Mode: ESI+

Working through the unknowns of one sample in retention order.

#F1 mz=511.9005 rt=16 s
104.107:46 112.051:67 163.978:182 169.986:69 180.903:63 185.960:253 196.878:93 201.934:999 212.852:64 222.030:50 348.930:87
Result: Reads as inorganic or metal-containing ion.

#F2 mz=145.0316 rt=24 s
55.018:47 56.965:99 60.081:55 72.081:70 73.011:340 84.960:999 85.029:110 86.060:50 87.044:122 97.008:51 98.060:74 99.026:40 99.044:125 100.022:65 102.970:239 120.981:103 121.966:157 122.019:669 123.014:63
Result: Ion formula probably C6H9O2S+. Another ion of the same compound would help confirm this. Much of the strong signal is not assigned to this ion.

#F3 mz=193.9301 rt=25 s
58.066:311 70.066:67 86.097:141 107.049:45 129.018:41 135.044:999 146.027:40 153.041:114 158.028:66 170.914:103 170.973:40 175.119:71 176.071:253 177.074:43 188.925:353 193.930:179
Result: No annotation.

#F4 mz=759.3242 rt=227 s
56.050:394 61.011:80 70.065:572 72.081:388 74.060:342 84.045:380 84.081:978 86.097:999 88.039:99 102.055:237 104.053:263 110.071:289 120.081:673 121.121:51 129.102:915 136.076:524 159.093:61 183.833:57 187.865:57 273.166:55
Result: Small ions: 136.076 C8H10NO+, 129.102 C6H13N2O+, 120.081 C8H10N+, 110.071 C5H8N3+, 102.055 C4H8NO2+, 88.039 C3H6NO2+, 86.097 C5H12N+, 84.081 C5H10N+, 84.045 C4H6NO+, 74.060 C3H8NO+, 72.081 C4H10N+, 70.065 C4H8N+, 56.050 C3H6N+.

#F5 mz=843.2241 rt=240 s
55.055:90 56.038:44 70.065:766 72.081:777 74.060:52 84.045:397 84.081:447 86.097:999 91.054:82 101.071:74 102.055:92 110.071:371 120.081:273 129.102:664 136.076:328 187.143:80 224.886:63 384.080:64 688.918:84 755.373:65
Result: Small ions: 136.076 C8H10NO+, 129.102 C6H13N2O+, 120.081 C8H10N+, 110.071 C5H8N3+, 102.055 C4H8NO2+, 101.071 C4H9N2O+, 91.054 C7H7+, 86.097 C5H12N+, 84.081 C5H10N+, 84.045 C4H6NO+, 74.060 C3H8NO+, 72.081 C4H10N+, 70.065 C4H8N+, 55.055 C4H7+.

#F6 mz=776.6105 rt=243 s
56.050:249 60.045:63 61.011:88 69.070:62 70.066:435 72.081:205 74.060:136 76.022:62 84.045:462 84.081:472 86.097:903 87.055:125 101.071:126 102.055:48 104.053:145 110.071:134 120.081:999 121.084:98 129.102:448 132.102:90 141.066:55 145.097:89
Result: Small ions: 145.097 C6H13N2O2+, 141.066 C6H9N2O2+, 132.102 C6H14NO2+, 129.102 C6H13N2O+, 120.081 C8H10N+, 110.071 C5H8N3+, 101.071 C4H9N2O+, 87.055 C3H7N2O+, 86.097 C5H12N+, 84.081 C5H10N+, 84.045 C4H6NO+, 74.060 C3H8NO+, 72.081 C4H10N+, 70.066 C4H8N+, 69.070 C5H9+, 60.045 C2H6NO+, 56.050 C3H6N+.

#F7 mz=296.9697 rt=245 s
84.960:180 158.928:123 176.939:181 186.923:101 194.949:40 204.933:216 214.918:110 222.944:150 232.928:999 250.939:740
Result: Reads as inorganic or metal-containing ion.

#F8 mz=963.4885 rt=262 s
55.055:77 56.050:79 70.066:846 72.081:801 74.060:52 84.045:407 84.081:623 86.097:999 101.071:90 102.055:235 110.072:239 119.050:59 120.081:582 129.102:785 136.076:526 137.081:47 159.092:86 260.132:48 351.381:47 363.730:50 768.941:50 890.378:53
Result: Ion formula probably C42H67N12O14+.
Assigned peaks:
  55.055 = C4H7+
  56.050 = C3H6N+
  70.066 = C4H8N+
  72.081 = C4H10N+
  74.060 = C3H8NO+
  84.045 = C4H6NO+
  84.081 = C5H10N+
  86.097 = C5H12N+
  101.071 = C4H9N2O+
  102.055 = C4H8NO2+
  110.072 = C5H8N3+
  119.050 = C8H7O+
  120.081 = C8H10N+
  129.102 = C6H13N2O+
  136.076 = C8H10NO+
  159.092 = C10H11N2+

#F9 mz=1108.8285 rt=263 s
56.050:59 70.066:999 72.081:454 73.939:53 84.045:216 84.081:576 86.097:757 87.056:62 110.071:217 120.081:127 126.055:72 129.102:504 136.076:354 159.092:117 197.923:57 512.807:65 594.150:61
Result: Small ions: 159.092 C10H11N2+, 136.076 C8H10NO+, 129.102 C6H13N2O+, 126.055 C6H8NO2+, 120.081 C8H10N+, 110.071 C5H8N3+, 87.056 C3H7N2O+, 86.097 C5H12N+, 84.081 C5H10N+, 84.045 C4H6NO+, 72.081 C4H10N+, 70.066 C4H8N+.

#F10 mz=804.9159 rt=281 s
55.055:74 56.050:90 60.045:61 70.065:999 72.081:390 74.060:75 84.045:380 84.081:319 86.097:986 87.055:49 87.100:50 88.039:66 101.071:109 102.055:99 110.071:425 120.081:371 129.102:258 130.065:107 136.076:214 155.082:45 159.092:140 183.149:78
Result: Small ions: 159.092 C10H11N2+, 136.076 C8H10NO+, 130.065 C9H8N+, 129.102 C6H13N2O+, 120.081 C8H10N+, 110.071 C5H8N3+, 102.055 C4H8NO2+, 101.071 C4H9N2O+, 88.039 C3H6NO2+, 86.097 C5H12N+, 84.081 C5H10N+, 84.045 C4H6NO+, 74.060 C3H8NO+, 72.081 C4H10N+, 70.065 C4H8N+, 60.045 C2H6NO+, 56.050 C3H6N+, 55.055 C4H7+.

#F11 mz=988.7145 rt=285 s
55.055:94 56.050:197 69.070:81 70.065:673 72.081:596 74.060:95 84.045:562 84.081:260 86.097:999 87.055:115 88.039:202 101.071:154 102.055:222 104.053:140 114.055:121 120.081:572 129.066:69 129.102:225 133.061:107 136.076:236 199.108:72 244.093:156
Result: Small ions: 136.076 C8H10NO+, 129.102 C6H13N2O+, 129.066 C5H9N2O2+, 120.081 C8H10N+, 114.055 C5H8NO2+, 102.055 C4H8NO2+, 101.071 C4H9N2O+, 88.039 C3H6NO2+, 87.055 C3H7N2O+, 86.097 C5H12N+, 84.081 C5H10N+, 84.045 C4H6NO+, 74.060 C3H8NO+, 72.081 C4H10N+, 70.065 C4H8N+, 69.070 C5H9+, 56.050 C3H6N+, 55.055 C4H7+.

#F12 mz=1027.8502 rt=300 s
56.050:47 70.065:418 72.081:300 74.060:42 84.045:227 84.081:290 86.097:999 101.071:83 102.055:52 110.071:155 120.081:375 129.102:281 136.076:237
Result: Small ions: 136.076 C8H10NO+, 129.102 C6H13N2O+, 120.081 C8H10N+, 110.071 C5H8N3+, 102.055 C4H8NO2+, 101.071 C4H9N2O+, 86.097 C5H12N+, 84.081 C5H10N+, 84.045 C4H6NO+, 72.081 C4H10N+, 70.065 C4H8N+.

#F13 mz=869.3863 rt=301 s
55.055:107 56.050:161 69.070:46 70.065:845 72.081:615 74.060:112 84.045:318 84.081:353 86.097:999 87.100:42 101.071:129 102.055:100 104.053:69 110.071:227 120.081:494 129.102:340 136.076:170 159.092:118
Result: Small ions: 159.092 C10H11N2+, 136.076 C8H10NO+, 129.102 C6H13N2O+, 120.081 C8H10N+, 110.071 C5H8N3+, 102.055 C4H8NO2+, 101.071 C4H9N2O+, 86.097 C5H12N+, 84.081 C5H10N+, 84.045 C4H6NO+, 74.060 C3H8NO+, 72.081 C4H10N+, 70.065 C4H8N+, 56.050 C3H6N+, 55.055 C4H7+.

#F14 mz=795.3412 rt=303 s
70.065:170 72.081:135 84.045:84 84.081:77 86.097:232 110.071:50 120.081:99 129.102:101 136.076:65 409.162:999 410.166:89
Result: Small ions: 136.076 C8H10NO+, 129.102 C6H13N2O+, 120.081 C8H10N+, 86.097 C5H12N+, 84.081 C5H10N+, 84.045 C4H6NO+, 72.081 C4H10N+, 70.065 C4H8N+.

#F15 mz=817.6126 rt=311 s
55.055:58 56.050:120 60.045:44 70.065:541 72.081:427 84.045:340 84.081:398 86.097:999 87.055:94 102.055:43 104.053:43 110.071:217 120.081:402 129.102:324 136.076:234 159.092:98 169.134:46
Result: Small ions: 159.092 C10H11N2+, 136.076 C8H10NO+, 129.102 C6H13N2O+, 120.081 C8H10N+, 110.071 C5H8N3+, 87.055 C3H7N2O+, 86.097 C5H12N+, 84.081 C5H10N+, 84.045 C4H6NO+, 72.081 C4H10N+, 70.065 C4H8N+, 56.050 C3H6N+, 55.055 C4H7+.

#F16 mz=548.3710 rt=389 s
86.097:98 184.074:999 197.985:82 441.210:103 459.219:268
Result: Tentatively the lipid LPC 20:2 or its isomer PC O-20:2 (C28H54NO7P, [M+H]+).
Assigned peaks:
  86.097 = C5H12N+
  184.074 = C5H15NO4P+
